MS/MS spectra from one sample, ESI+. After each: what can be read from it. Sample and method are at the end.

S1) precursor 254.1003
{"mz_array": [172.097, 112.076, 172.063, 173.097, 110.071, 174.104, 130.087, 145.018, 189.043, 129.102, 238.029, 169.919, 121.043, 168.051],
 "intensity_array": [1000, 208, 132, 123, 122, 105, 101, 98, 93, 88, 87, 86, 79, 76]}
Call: Candidate ion formulas, none certain: C12H16NO5+, score 0.16. Observed at 1.5 min.

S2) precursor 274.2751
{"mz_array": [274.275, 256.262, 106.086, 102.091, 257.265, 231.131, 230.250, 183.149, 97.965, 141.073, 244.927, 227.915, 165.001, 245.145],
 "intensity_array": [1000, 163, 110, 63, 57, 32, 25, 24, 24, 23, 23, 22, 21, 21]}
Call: Best ion formula, uncertain: C16H36NO2+. Observed at 2.0 min.

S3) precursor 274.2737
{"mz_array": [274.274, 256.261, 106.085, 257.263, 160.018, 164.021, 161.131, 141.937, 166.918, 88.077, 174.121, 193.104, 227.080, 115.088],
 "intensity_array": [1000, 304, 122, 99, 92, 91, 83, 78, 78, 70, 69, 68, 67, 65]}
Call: Best ion formula, uncertain: C16H36NO2+. Observed at 6.0 min.

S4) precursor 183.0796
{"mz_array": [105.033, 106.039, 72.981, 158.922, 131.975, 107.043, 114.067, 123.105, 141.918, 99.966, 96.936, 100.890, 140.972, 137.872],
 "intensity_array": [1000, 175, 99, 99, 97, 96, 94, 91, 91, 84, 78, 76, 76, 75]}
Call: [M+H]+ of C13H10O; best candidate, uncertain: Benzophenone, O=C(c1ccccc1)c1ccccc1. Class: Benzene and substituted derivatives. A better scan would help confirm this. Observed at 6.3 min.
Peak assignments: m/z 105.033 C7H5O+ (loss of C6H6)
Candidates for C13H10O [M+H]+, with the chance of each: Benzophenone, O=C(c1ccccc1)c1ccccc1: 68% | 1-phenylhepta-3,5-diyn-1-one, CC#CC#CCC(=O)c1ccccc1: 6% | 2-cyclopenta-2,4-dien-1-ylidene-1-phenylethanone, O=C(C=C1C=CC=C1)c1ccccc1: 4% | C=C1C=CC=C1C(=O)c1ccccc1 (in silico): 3% | none of these: 19%

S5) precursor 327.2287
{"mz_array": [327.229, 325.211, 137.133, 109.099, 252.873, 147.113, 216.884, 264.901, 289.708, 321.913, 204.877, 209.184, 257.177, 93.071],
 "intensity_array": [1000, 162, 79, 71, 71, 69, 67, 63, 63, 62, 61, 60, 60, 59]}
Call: Ion formula C20H32NaO2+; adduct and structure open. Another ion of the same compound would help confirm this. Observed at 6.7 min.

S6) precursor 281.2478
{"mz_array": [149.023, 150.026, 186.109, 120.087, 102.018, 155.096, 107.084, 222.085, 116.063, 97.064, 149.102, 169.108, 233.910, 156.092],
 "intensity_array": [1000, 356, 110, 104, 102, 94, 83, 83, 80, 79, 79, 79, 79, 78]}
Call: No confident match or formula. Observed at 6.7 min.

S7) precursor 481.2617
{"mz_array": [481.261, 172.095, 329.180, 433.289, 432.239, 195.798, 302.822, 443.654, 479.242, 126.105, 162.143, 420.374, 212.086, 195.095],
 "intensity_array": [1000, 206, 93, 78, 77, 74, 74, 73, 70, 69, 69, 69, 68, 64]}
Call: Unknown. Observed at 6.9 min.

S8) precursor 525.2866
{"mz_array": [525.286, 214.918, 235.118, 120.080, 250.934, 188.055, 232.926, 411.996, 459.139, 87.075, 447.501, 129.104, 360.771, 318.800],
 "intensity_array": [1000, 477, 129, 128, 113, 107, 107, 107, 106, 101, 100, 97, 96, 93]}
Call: Unknown. Observed at 8.3 min.

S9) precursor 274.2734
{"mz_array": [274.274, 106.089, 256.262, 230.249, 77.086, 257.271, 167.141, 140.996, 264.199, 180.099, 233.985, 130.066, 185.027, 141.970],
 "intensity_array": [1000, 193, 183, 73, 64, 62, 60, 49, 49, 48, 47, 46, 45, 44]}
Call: Best ion formula, uncertain: C16H36NO2+. Observed at 10.0 min.

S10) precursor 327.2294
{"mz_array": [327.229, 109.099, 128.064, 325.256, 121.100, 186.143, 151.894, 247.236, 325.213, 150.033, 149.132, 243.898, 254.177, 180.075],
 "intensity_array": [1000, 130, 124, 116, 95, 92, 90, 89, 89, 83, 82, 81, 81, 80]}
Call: Ion formula C20H32NaO2+; adduct and structure open. Another ion of the same compound would help confirm this. Observed at 10.7 min.

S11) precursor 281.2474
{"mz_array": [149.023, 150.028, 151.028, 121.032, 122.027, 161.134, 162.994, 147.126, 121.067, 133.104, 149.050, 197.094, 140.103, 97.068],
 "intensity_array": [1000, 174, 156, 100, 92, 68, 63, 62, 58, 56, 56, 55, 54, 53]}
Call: Unassigned. Observed at 14.7 min.

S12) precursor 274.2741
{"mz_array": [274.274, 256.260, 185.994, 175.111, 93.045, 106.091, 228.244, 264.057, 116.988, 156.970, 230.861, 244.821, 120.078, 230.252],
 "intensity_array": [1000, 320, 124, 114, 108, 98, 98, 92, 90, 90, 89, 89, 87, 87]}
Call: Best ion formula, uncertain: C16H36NO2+. Observed at 18.0 min.

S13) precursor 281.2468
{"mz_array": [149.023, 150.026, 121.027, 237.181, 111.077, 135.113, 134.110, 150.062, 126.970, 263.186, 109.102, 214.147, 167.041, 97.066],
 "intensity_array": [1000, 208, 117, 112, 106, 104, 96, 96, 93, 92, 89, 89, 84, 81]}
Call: Small ions: 109.102 C8H13+. Observed at 18.7 min.

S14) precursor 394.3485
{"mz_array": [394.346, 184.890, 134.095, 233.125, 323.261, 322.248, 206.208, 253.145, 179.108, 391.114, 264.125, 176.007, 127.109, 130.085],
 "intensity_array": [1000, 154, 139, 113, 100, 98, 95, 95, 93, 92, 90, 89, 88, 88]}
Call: Best ion formula, uncertain: C28H44N+. A better scan would help confirm this. Observed at 19.0 min.

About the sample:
Instrument: maXis
Study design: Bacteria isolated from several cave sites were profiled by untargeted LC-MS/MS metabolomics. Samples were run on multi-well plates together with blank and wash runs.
This injection: run type: blank
Project: Cave Bacteria Metabolic Profiling
